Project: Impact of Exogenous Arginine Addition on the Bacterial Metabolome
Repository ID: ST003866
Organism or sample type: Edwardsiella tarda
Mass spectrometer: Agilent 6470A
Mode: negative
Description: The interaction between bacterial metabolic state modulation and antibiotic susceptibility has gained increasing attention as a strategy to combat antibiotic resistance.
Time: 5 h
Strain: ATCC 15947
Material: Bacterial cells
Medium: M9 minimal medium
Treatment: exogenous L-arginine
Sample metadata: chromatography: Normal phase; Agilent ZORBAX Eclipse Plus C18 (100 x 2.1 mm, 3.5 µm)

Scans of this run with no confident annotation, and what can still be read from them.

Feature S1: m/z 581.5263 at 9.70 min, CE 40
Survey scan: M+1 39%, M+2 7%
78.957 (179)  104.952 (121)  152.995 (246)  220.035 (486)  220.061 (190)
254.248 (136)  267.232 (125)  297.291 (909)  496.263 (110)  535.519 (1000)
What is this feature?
Neutral losses: CH2O2 to 535.519. Tentative composition C35H69N2O4-.

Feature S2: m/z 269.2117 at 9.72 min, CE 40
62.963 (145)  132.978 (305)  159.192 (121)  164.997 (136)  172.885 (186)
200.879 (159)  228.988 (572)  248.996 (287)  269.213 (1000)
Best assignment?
Tentative composition C16H29O3-. Possibly formed in the source. Much of the strong signal is not assigned to this ion. The spectrum may be mixed.

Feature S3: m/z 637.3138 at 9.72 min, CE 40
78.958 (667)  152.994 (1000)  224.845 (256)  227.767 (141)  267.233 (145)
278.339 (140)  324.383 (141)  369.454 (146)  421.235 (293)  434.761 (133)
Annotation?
Tentative formulas, best first: C33H50O10P- 0.09. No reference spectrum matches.

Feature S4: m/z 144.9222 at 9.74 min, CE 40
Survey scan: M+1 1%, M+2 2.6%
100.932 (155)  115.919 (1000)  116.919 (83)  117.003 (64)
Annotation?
Likely inorganic or metal-containing ion. This scan alone may not settle the call.

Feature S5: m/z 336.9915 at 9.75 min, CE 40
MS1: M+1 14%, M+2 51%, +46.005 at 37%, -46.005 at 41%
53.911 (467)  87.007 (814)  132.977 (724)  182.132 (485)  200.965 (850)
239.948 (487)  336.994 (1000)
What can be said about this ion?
Likely inorganic or metal-containing ion.

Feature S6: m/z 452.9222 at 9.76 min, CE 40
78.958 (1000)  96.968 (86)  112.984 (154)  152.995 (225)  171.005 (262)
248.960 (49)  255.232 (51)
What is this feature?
Likely inorganic or metal-containing ion. This scan alone may not settle the call. The spectrum may be mixed.

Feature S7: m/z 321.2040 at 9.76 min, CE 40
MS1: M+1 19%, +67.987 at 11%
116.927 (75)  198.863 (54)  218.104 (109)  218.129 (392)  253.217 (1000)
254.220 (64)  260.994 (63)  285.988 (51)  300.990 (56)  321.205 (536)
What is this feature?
Tentative composition C19H29O4-. This scan alone may not settle the call.

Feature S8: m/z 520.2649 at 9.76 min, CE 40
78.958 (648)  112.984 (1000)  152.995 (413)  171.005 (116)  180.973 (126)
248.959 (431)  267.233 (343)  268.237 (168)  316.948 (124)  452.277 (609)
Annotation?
A weak lead: LPE 16:0, C21H44NO7P, [M-H+HCOONa]-. Another ion of the same compound would help confirm this. The spectrum may be mixed.

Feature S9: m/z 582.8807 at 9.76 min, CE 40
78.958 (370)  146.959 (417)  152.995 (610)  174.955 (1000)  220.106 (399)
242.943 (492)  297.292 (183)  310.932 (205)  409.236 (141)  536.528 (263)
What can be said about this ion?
Likely inorganic or metal-containing ion. The spectrum may be mixed.

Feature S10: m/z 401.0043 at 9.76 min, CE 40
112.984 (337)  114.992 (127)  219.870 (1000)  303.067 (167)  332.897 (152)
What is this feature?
Likely inorganic or metal-containing ion. The spectrum may be mixed.

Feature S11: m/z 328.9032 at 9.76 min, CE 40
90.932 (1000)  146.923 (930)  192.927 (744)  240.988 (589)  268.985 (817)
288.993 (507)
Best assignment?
Likely inorganic or metal-containing ion. The spectrum may be mixed.

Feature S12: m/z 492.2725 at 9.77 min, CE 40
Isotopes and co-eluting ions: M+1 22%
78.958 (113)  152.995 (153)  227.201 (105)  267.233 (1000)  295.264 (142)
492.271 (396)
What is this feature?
Tentatively CCCCCCC=CCCCCCCCC(=O)OCC(O)COP(=O)(O)OCCNC(C)=O or a related isomer (C23H44NO8P, [M-H]-).

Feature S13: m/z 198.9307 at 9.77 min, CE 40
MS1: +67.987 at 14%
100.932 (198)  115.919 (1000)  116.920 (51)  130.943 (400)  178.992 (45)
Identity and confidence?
Likely inorganic or metal-containing ion.

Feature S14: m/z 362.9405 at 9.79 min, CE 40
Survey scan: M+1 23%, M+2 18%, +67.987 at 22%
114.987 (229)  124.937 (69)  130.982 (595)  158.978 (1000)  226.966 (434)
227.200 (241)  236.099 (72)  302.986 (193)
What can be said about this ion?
Likely inorganic or metal-containing ion.

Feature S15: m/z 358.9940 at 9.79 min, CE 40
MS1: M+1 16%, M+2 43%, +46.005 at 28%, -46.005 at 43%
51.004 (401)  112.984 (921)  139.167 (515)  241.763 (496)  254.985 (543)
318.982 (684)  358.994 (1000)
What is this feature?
Likely inorganic or metal-containing ion.

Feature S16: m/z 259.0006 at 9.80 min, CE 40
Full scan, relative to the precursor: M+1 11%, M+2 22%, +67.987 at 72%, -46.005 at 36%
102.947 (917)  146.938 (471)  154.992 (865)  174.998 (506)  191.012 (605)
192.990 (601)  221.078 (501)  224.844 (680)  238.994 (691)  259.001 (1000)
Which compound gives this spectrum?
Probably not a sample metabolite as such: copper adduct ion, CuC6H11N3O3Na-.

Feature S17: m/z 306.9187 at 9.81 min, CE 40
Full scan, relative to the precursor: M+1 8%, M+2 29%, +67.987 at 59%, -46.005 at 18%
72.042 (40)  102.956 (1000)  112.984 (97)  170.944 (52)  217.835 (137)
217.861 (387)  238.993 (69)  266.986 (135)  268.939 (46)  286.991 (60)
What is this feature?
Probably not a sample metabolite as such: salt cluster ion, C4O4ClF6Na2-.

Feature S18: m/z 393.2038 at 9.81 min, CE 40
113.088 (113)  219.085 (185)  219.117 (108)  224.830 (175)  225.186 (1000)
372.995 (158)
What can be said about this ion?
Tentative formulas, best first: C20H29N2O6- 0.11. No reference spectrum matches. The spectrum may be mixed.

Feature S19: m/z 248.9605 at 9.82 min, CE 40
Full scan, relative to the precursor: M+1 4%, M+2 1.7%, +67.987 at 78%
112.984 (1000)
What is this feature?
Probably not a sample metabolite as such: salt cluster ion, C4O4F6Na-.

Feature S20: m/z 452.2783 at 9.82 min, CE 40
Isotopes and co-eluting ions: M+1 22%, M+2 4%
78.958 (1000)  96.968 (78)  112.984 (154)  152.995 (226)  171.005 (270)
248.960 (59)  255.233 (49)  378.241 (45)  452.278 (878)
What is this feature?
Likely GPNAE 16:0, CCCCCCCCCCCCCCCC(=O)NCCOP(=O)(O)OCC(O)CO or a close isomer (C21H44NO7P, [M-H]-). Likely class: Glycerophospholipids.
Ranked candidates for C21H44NO7P [M-H]-: GPNAE 16:0, CCCCCCCCCCCCCCCC(=O)NCCOP(=O)(O)OCC(O)CO, p=78%; CCCCCCCCCCCCCCCC(=O)C(CN)OP(=O)(O)OCC(O)CO, p=9%; not listed, p=13%

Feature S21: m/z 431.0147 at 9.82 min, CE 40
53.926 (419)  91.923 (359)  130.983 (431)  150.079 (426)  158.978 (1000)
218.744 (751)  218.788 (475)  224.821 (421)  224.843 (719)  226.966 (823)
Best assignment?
Likely inorganic or metal-containing ion. The spectrum may be mixed.

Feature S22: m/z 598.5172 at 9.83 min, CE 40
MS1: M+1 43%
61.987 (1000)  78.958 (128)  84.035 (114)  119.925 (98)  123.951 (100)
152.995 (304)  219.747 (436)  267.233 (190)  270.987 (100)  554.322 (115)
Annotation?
Likely inorganic or metal-containing ion.

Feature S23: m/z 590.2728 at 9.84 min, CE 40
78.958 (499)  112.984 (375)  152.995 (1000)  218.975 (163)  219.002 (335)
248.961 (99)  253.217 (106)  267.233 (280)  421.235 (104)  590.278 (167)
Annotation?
Tentative composition C27H45NO11P-. The spectrum may be mixed.

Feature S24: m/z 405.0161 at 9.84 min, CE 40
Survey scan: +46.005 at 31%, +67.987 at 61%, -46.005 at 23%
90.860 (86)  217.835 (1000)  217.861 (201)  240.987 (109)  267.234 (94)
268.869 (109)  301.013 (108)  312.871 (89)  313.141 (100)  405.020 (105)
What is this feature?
Likely inorganic or metal-containing ion.

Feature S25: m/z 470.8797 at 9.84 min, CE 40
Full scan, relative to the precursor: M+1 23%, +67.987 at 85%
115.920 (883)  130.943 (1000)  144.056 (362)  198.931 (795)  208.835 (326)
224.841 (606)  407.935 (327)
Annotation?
Likely inorganic or metal-containing ion.

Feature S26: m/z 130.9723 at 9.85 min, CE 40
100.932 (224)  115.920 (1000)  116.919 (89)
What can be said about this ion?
Likely inorganic or metal-containing ion. The spectrum may be mixed.

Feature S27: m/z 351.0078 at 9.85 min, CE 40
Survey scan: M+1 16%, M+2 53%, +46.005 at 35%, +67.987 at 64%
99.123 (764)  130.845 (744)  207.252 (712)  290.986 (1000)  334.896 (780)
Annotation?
Likely inorganic or metal-containing ion.

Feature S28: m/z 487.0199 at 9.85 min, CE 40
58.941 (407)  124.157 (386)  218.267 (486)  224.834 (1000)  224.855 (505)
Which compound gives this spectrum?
Likely inorganic or metal-containing ion. The spectrum may be mixed.

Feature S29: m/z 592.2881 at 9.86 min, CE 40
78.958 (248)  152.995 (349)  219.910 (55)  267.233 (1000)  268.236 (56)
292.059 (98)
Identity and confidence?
Tentative composition C27H47NO11P-. The spectrum may be mixed.

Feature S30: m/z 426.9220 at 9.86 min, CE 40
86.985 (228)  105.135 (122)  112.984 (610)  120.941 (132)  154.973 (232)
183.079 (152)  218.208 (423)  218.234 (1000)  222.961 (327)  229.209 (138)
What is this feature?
Likely inorganic or metal-containing ion. This scan alone may not settle the call. The spectrum may be mixed.
